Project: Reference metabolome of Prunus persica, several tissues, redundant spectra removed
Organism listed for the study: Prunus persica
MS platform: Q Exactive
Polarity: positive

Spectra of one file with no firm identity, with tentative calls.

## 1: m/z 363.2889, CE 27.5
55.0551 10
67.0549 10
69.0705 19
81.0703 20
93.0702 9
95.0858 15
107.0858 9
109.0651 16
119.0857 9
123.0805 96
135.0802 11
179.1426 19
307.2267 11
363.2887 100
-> Tentatively methyl 11-(3,4-dimethyl-5-pentylfuran-2-yl)undec-10-enoate, CCCCCc1oc(C=CCCCCCCCCC(=O)OC)c(C)c1C or a related isomer (C23H38O3, [M+H]+). Class: Fatty Acyls. (p = 0.54).
Ranked candidates for C23H38O3 [M+H]+: methyl 11-(3,4-dimethyl-5-pentylfuran-2-yl)undec-10-enoate, CCCCCc1oc(C=CCCCCCCCCC(=O)OC)c(C)c1C: 0.54; something else: 0.46
Assigned peaks: m/z 55.0551 C4H7+; m/z 67.0549 C5H7+; m/z 69.0705 C5H9+; m/z 81.0703 C6H9+; m/z 93.0702 C7H9+; m/z 95.0858 C7H11+; m/z 107.0858 C8H11+; m/z 109.0651 C7H9O+; m/z 119.0857 C9H11+; m/z 123.0805 C8H11O+; m/z 135.0802 C9H11O+; m/z 179.1426 C12H19O+ (C11H20O2 lost); m/z 307.2267 C19H31O3+ (C4H8 lost); m/z 363.2887 precursor

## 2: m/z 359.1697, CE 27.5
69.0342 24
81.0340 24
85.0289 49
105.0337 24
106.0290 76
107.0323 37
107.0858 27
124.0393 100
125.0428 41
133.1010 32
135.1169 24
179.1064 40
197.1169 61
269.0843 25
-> Best ion formula, uncertain: C17H27O8+. (p = 0.77).
Assigned peaks: m/z 69.0342 C4H5O+; m/z 81.0340 C5H5O+; m/z 85.0289 C4H5O2+; m/z 105.0337 C7H5O+; m/z 107.0858 C8H11+; m/z 133.1010 C10H13+; m/z 135.1169 C10H15+; m/z 179.1064 C11H15O2+ (C6H12O6 lost); m/z 197.1169 C11H17O3+ (C6H10O5 lost)

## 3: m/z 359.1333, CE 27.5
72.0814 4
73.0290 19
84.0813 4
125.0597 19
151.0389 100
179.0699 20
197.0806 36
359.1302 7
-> Tentatively COc1cc(C(=O)CCOC2OC(CO)C(O)C(O)C2O)ccc1O or a related isomer (C16H22O9, [M+H]+). (p = 0.52).
Ranked candidates for C16H22O9 [M+H]+: COc1cc(C(=O)CCOC2OC(CO)C(O)C(O)C2O)ccc1O: 0.19; something else: 0.81
Assigned peaks: m/z 73.0290 C3H5O2+; m/z 125.0597 C7H9O2+; m/z 151.0389 C8H7O3+; m/z 179.0699 C10H11O3+ (C6H12O6 lost); m/z 197.0806 C10H13O4+ (C6H10O5 lost); m/z 359.1302 precursor
